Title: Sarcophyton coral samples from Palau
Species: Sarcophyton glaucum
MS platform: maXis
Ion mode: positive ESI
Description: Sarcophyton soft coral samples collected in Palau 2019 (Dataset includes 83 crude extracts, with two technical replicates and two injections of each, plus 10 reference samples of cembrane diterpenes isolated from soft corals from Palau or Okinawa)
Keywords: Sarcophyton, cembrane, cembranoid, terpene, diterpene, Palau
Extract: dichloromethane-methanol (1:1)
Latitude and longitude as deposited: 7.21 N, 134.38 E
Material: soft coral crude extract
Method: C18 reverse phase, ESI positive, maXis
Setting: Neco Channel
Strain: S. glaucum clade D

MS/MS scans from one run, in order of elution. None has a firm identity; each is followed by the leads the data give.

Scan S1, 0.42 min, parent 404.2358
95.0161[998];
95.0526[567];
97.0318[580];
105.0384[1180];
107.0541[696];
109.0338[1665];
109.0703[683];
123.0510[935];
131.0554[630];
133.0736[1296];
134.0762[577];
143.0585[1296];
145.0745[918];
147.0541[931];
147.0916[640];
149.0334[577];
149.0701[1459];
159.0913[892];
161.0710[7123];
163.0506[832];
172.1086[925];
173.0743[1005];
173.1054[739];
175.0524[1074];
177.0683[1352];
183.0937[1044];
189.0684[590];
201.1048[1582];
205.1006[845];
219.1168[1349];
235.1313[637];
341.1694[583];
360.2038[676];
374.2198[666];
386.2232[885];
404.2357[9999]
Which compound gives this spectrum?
Unassigned.

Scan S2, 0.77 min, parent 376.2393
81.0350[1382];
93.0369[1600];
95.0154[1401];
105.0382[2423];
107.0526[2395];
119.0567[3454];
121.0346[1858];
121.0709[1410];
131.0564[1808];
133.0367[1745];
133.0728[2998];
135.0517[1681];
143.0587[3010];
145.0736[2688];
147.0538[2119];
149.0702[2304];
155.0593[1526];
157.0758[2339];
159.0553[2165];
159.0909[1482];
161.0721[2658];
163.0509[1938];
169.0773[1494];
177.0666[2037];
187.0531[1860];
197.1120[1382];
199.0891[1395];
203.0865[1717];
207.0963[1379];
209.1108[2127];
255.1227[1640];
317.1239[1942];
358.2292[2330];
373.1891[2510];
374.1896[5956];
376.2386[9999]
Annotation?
Mass differences fit H2O to 358.2292. By mass alone: 157.0758 C10H9N2+.

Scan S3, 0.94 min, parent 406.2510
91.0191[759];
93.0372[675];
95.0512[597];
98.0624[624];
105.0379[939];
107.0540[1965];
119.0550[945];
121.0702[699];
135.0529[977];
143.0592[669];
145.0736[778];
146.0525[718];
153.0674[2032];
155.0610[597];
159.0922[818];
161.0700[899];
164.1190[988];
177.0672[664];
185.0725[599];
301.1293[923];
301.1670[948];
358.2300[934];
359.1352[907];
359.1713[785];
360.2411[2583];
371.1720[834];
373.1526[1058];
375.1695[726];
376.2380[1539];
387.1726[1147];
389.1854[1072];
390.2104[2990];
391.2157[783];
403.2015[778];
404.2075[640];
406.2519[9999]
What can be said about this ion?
Unassigned.
